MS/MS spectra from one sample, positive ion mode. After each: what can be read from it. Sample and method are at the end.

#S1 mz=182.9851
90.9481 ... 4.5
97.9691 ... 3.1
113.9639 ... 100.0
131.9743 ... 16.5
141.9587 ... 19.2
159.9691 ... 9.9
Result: Reads as inorganic or metal-containing ion. Elutes at 2.4 min.

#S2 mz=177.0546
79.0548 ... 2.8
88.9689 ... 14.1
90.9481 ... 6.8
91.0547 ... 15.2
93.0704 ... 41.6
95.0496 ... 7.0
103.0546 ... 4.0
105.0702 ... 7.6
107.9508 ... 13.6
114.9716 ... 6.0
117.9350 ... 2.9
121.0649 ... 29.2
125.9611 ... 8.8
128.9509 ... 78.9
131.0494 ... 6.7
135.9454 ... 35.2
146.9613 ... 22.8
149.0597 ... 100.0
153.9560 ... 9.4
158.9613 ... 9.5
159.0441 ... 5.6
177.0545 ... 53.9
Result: Ion formula probably C10H9O3+. Elutes at 2.4 min.
Fragment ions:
91.0547: C7H7+ loss of C3H2O3
93.0704: C7H9+ loss of C3O3
95.0496: C6H7O+ loss of C4H2O2
105.0702: C8H9+ loss of C2O3
121.0649: C8H9O+ loss of C2O2
131.0494: C9H7O+ loss of CH2O2
149.0597: C9H9O2+ loss of CO
159.0441: C10H7O2+ loss of H2O
177.0545: C10H9O3+ (precursor)

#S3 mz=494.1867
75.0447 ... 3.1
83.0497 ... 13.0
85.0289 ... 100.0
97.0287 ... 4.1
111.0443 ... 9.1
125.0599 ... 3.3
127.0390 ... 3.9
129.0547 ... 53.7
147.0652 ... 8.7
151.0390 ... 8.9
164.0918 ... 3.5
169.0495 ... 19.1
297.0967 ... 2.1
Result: Tentatively COc1cc(C(=O)O)ccc1OC1OC(CO)C(O)C(O)C1OC1OC(C)C(O)C(O)C1O or a related isomer (C20H28O13, [M+NH4]+). Elutes at 2.5 min.
Fragment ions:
83.0497: C5H7O+
85.0289: C4H5O2+
97.0287: C5H5O2+
111.0443: C6H7O2+
129.0547: C6H9O3+
147.0652: C6H11O4+
151.0390: C8H7O3+
169.0495: C8H9O4+

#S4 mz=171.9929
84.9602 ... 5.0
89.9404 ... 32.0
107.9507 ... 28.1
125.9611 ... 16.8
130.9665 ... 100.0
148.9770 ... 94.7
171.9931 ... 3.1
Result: Reads as inorganic or metal-containing ion. Elutes at 2.2 min.

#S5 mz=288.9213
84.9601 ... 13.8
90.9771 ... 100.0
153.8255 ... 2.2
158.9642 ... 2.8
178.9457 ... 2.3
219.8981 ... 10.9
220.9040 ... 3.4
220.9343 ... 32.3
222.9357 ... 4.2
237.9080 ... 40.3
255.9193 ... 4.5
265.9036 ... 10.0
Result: Reads as inorganic or metal-containing ion. Elutes at 2.6 min.

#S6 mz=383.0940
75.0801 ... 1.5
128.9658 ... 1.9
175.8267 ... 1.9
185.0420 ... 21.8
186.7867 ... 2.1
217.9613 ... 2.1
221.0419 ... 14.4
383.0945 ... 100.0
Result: [M+Na]+ of C15H20O10; probably COc1cc(C(=O)OC2OC(CO)C(O)C(O)C2O)cc(O)c1OC or a near isomer. A better scan would help confirm this. Elutes at 2.4 min.
Candidates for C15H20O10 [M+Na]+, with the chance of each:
Benzoic acid + 1O, 2MeO, O-Hex, COc1cc(C(=O)OC2OC(CO)C(O)C(O)C2O)cc(OC)c1O: 7%
Glucosyringic acid, COc1cc(C(=O)O)cc(OC)c1OC1OC(CO)C(O)C(O)C1O: 6%
COc1cc(C(=O)OC2OC(CO)C(O)C(O)C2O)cc(O)c1OC: 5%
not listed: 82%
Fragment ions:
75.0801: C4H11O+
185.0420: C6H10NaO5+
221.0419: C9H10NaO5+
383.0945: C15H20NaO10+ (precursor)

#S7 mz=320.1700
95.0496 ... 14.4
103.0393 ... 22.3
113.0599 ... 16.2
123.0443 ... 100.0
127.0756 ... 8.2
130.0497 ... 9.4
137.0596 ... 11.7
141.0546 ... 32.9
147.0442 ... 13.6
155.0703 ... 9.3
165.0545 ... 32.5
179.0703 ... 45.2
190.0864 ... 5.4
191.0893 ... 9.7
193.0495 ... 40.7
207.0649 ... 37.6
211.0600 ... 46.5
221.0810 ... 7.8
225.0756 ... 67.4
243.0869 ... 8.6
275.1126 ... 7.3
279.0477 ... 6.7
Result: Likely formula C14H22O7 ([M+NH4]+, ion C14H26NO7+). Elutes at 2.6 min.
Fragment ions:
95.0496: C6H7O+
103.0393: C4H7O3+
113.0599: C6H9O2+
123.0443: C7H7O2+
127.0756: C7H11O2+
137.0596: C8H9O2+
141.0546: C7H9O3+
147.0442: C9H7O2+
155.0703: C8H11O3+
165.0545: C9H9O3+
190.0864: C11H12NO2+
207.0649: C11H11O4+
221.0810: C12H13O4+ loss of C2H13NO3
225.0756: C11H13O5+ loss of C3H13NO2
243.0869: C11H15O6+ loss of C3H11NO
275.1126: C12H19O7+ loss of C2H7N

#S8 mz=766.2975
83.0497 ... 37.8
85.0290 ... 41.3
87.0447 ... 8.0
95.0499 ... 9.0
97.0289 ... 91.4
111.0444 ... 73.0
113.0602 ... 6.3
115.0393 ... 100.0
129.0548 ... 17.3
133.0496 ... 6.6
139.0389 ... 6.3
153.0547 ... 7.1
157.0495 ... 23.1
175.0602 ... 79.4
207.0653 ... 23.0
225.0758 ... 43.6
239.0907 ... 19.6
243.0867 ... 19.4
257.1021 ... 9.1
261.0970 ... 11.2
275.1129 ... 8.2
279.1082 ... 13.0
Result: Likely formula C29H48O22 ([M+NH4]+, ion C29H52NO22+). Elutes at 2.6 min.
Fragment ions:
83.0497: C5H7O+
85.0290: C4H5O2+
87.0447: C4H7O2+
95.0499: C6H7O+
97.0289: C5H5O2+
111.0444: C6H7O2+
113.0602: C6H9O2+
115.0393: C5H7O3+
129.0548: C6H9O3+
133.0496: C5H9O4+
139.0389: C7H7O3+
153.0547: C8H9O3+
157.0495: C7H9O4+
175.0602: C7H11O5+
207.0653: C11H11O4+
225.0758: C11H13O5+
243.0867: C11H15O6+
257.1021: C12H17O6+
261.0970: C11H17O7+
275.1129: C12H19O7+
279.1082: C11H19O8+

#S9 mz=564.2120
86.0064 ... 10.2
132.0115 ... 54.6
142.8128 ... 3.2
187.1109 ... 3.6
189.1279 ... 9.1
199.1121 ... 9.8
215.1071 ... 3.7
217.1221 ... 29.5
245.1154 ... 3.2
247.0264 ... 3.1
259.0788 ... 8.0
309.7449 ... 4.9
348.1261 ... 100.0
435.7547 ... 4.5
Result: Unknown. Elutes at 2.5 min.

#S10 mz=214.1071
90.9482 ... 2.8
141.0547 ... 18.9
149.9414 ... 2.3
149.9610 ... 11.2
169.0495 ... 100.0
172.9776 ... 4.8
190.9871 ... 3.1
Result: Ion formula probably C10H16NO4+. Elutes at 2.7 min.
Fragment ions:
141.0547: C7H9O3+ loss of C3H7NO
169.0495: C8H9O4+ loss of C2H7N

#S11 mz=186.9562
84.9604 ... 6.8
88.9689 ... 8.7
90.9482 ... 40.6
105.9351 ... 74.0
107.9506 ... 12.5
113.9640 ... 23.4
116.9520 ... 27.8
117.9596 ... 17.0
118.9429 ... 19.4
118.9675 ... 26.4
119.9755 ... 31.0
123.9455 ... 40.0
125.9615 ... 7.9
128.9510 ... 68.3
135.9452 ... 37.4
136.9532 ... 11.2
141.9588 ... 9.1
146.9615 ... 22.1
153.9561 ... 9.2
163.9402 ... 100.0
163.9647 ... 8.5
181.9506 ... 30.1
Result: Reads as inorganic or metal-containing ion. Elutes at 2.5 min.

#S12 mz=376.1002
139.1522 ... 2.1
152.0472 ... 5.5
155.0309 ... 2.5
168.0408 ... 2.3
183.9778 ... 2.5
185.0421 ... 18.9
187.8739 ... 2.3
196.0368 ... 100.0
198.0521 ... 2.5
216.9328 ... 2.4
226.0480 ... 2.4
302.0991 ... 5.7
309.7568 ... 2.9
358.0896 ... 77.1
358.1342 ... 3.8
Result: Ion formula probably C16H19NNaO8+. Elutes at 2.3 min.
Candidates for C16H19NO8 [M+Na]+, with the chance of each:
O=C(O)C(O)c1cn(C2OC(CO)C(O)C(O)C2O)c2ccccc12 (in silico): 16%
not listed: 84%
Fragment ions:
152.0472: C9H7NNa+
185.0421: C6H10NaO5+
196.0368: C10H7NNaO2+
358.0896: C16H17NNaO7+ loss of H2O

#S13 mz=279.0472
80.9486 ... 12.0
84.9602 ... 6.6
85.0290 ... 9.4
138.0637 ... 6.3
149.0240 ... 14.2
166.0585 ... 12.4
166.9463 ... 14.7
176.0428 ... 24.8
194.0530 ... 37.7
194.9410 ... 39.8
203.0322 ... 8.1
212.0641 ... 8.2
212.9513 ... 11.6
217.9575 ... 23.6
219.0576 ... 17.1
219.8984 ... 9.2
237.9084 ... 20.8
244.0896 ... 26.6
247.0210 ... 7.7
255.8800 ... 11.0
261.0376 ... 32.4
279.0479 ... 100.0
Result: The ion is C11H12NaO7+. A better scan would help confirm this. Elutes at 2.5 min.

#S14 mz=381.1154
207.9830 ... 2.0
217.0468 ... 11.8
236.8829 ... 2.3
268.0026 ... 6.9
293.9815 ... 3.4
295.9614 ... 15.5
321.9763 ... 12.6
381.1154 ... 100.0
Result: Ion formula probably C16H22NaO9+. A better scan would help confirm this. Elutes at 2.7 min.

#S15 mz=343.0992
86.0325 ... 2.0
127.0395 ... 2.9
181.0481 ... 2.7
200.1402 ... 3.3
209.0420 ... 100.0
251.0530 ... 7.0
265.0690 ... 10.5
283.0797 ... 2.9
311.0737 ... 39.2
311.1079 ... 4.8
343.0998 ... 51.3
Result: Likely formula C13H20O9 ([M+Na]+, ion C13H20NaO9+). Elutes at 2.4 min.
Candidates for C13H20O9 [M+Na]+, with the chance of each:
COC1OC(CO)C(OC(C)=O)C(OC(C)=O)C1OC(C)=O: 7%
COC1OC(COC(C)=O)C(O)C(OC(C)=O)C1OC(C)=O: 5%
COC1(C(C)=O)OC(CO)C(O)C(O)C1(OC(C)=O)C(C)=O: 4%
not listed: 84%
Fragment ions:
209.0420: C8H10NaO5+
251.0530: C10H12NaO6+ loss of C3H8O3
265.0690: C11H14NaO6+ loss of C2H6O3
311.0737: C12H16NaO8+ loss of CH4O
343.0998: C13H20NaO9+ (precursor)

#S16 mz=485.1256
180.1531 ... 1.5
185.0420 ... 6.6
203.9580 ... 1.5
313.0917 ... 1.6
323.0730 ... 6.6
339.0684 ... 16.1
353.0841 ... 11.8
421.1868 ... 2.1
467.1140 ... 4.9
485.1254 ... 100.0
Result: Ion formula probably C19H26NaO13+. A better scan would help confirm this. Elutes at 2.5 min.
Fragment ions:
185.0420: C6H10NaO5+
313.0917: C14H17O8+
339.0684: C13H16NaO9+
353.0841: C14H18NaO9+
485.1254: C19H26NaO13+ (precursor)

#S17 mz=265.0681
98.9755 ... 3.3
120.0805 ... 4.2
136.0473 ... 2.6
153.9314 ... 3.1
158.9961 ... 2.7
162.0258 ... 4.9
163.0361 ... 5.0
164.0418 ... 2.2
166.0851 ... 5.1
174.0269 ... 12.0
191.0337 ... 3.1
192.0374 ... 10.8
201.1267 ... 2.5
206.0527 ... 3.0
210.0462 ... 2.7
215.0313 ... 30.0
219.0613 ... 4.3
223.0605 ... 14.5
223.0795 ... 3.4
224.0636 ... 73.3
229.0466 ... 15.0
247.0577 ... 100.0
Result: Losses from the precursor: H2O to 247.0577, 2 H2O to 229.0466. Elutes at 2.6 min.

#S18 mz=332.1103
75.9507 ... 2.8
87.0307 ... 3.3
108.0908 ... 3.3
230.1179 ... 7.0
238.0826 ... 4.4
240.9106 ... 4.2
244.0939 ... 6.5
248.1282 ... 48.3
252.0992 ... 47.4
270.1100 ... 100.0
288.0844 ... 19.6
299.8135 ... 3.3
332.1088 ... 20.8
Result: Ion formula probably C15H19NNaO6+. Elutes at 2.4 min.
Fragment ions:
230.1179: C14H16NO2+
248.1282: C14H18NO3+ loss of CHNaO3
252.0992: C14H15NNaO2+ loss of CH4O4
270.1100: C14H17NNaO3+ loss of CH2O3
288.0844: C13H15NNaO5+ loss of C2H4O
332.1088: C15H19NNaO6+ (precursor)

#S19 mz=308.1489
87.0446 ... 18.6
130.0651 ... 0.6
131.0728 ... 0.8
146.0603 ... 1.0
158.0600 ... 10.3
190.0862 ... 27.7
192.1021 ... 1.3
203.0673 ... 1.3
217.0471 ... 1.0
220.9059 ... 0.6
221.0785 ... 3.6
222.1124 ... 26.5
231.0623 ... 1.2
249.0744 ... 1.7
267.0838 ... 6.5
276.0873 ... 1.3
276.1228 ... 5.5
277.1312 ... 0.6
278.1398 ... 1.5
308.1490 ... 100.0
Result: The ion is C16H22NO5+. A better scan would help confirm this. Elutes at 2.4 min.
Fragment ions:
87.0446: C4H7O2+
158.0600: C10H8NO+
190.0862: C11H12NO2+
192.1021: C11H14NO2+
222.1124: C12H16NO3+ loss of C4H6O2
276.1228: C15H18NO4+ loss of CH4O
278.1398: C15H20NO4+ loss of CH2O
308.1490: C16H22NO5+ (precursor)

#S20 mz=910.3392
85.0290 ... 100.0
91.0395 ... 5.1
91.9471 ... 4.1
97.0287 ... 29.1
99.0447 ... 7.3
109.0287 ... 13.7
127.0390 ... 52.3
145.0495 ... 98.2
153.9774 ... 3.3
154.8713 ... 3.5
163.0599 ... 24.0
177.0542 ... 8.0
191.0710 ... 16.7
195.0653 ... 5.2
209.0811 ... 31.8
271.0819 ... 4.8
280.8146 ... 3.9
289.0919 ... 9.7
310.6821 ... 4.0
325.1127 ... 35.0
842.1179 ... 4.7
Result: Likely formula C35H56O26 ([M+NH4]+, ion C35H60NO26+). Elutes at 2.6 min.
Fragment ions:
85.0290: C4H5O2+
91.0395: C3H7O3+
97.0287: C5H5O2+
99.0447: C5H7O2+
109.0287: C6H5O2+
127.0390: C6H7O3+
145.0495: C6H9O4+
163.0599: C6H11O5+
177.0542: C10H9O3+
191.0710: C11H11O3+
195.0653: C10H11O4+
209.0811: C11H13O4+
271.0819: C12H15O7+
289.0919: C12H17O8+
325.1127: C12H21O10+

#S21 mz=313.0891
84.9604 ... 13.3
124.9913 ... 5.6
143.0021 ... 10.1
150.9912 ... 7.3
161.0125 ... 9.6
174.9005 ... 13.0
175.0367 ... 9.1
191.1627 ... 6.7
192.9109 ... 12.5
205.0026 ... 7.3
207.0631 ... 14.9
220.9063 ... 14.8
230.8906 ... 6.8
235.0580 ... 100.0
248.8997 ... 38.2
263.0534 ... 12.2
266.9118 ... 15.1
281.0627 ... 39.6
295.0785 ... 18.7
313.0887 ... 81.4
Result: Losses from the precursor: H2O to 295.0785, CH4O to 281.0627. Elutes at 2.5 min.

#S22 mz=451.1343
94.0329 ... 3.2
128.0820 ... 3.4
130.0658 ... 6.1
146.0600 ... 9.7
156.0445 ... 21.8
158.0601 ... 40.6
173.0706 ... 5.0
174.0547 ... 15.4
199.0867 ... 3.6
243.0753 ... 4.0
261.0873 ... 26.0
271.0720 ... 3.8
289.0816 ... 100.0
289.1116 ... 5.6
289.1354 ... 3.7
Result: Likely formula C20H22N2O10 ([M+H]+, ion C20H23N2O10+). Likely class: Carboxylic acids and derivatives. Elutes at 2.5 min.
Candidates, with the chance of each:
O=C(CC(NC(=O)c1cnc2ccccc2c1)C(=O)O)OC1OC(CO)C(O)C(O)C1O as [M+H]+ (in silico): 4%
O=C(O)CC(NC(=O)CC1C(=O)N(C2OC(CO)C(O)C(O)C2O)c2ccccc21)C(=O)O as [M+H-H2O]+: 4%
O=C(O)CC(NC(=O)c1cnc2ccccc2c1)C(=O)OC1OC(CO)C(O)C(O)C1O as [M+H]+ (in silico): 3%
not listed: 89%
Fragment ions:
130.0658: C9H8N+
146.0600: C9H8NO+
156.0445: C10H6NO+
158.0601: C10H8NO+
173.0706: C10H9N2O+
174.0547: C10H8NO2+
261.0873: C13H13N2O4+
289.0816: C14H13N2O5+

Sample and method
Source: Stachytarpheta cayennensis
Mass spectrometer: Q Exactive
Extract: methanol-water (4:1)
Material: plant
Latitude and longitude as deposited: 21.64 N, 158.05 W
Method: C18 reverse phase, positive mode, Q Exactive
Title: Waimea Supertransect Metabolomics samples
